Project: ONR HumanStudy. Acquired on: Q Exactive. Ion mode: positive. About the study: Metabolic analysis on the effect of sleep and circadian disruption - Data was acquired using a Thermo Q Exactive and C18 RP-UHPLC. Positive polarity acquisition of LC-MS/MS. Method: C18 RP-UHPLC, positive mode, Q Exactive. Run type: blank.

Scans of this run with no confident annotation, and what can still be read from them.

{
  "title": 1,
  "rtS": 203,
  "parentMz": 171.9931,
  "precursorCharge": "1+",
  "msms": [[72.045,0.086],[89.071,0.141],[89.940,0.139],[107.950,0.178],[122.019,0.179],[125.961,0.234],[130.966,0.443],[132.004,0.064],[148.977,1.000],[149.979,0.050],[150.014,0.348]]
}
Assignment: Reads as inorganic or metal-containing ion.

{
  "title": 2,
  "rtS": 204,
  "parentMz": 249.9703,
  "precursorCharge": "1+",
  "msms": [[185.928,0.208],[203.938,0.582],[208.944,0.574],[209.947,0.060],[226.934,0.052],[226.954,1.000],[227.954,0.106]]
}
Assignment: Reads as inorganic or metal-containing ion.

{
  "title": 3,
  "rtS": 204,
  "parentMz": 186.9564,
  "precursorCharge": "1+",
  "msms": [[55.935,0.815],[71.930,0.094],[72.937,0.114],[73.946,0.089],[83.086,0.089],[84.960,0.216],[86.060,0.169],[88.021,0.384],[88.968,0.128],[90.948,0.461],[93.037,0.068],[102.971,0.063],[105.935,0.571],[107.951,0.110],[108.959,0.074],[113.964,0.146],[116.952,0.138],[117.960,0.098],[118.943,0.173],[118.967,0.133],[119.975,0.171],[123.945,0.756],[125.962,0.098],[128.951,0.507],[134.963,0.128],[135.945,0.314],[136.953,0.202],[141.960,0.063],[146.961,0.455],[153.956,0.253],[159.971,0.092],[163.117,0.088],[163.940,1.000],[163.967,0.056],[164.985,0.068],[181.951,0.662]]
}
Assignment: Reads as inorganic or metal-containing ion.

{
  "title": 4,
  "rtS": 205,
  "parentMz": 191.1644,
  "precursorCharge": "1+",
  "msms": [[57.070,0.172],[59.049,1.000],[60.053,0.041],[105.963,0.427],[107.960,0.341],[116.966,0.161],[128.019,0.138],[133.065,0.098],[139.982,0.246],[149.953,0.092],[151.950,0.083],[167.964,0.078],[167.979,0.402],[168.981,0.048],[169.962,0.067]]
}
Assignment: Tentative composition C10H23O3+. Some main peaks are unassigned, so the spectrum may be mixed.

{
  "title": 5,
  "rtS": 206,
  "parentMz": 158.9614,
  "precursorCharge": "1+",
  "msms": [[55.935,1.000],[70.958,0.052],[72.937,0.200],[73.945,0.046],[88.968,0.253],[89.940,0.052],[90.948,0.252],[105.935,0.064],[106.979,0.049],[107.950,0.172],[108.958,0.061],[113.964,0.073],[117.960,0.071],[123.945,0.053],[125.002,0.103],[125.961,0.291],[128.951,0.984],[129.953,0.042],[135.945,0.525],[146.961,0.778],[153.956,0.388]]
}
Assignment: Reads as inorganic or metal-containing ion.

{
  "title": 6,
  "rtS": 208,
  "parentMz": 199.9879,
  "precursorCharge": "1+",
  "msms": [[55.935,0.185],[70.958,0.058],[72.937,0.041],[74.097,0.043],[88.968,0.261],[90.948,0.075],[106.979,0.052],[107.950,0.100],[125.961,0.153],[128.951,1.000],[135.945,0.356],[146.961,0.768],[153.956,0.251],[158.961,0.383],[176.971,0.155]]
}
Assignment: Reads as inorganic or metal-containing ion.

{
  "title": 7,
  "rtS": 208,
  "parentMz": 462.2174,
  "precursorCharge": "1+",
  "msms": [[57.071,0.050,"C4H9+"],[72.081,1.000,"C4H10N+"],[73.085,0.044],[124.088,0.047],[156.011,0.072,"C6H6NO2S+"],[156.140,0.288],[184.133,0.121,"C10H18NO2+"],[204.044,0.192],[279.090,0.524,"C12H15N4O2S+"],[280.093,0.084],[378.159,0.061,"C17H24N5O3S+ loss of C5H8O"],[462.217,0.214,"C22H32N5O4S+ (precursor)"]]
}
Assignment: Tentative composition C22H32N5O4S+.

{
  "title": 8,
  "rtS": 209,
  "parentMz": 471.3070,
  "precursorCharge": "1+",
  "msms": [[123.118,0.302,"C9H15+"],[202.111,0.290],[313.381,0.079],[324.222,0.137],[371.224,0.410,"C23H31O4+"],[372.226,0.095],[399.675,0.092],[432.118,0.095],[471.306,1.000,"C24H43N2O7+ (precursor)"]]
}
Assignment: Tentative composition C24H43N2O7+. This scan alone may not settle the call.
